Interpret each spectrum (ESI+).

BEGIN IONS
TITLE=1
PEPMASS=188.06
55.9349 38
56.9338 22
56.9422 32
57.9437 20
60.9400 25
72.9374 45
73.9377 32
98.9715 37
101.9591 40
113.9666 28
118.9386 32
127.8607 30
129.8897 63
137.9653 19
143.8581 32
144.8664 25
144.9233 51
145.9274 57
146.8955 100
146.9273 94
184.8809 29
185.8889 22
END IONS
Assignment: Likely inorganic or metal-containing ion. This scan alone may not settle the call. Confidence 0.78. RT = 19.8 min

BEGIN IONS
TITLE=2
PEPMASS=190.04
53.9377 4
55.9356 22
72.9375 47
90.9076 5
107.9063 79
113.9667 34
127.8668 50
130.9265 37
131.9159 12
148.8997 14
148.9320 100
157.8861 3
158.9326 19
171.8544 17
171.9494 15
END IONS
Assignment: Likely inorganic or metal-containing ion. Confidence 0.80. RT = 19.8 min

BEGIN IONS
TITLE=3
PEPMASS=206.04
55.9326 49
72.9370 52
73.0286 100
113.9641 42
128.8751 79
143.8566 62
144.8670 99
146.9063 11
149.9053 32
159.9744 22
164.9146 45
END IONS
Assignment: Likely inorganic or metal-containing ion. Confidence 0.80. RT = 19.8 min

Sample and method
Instrument: ABI Sciex 5600 TripleTOF
Run type: standard
Sample: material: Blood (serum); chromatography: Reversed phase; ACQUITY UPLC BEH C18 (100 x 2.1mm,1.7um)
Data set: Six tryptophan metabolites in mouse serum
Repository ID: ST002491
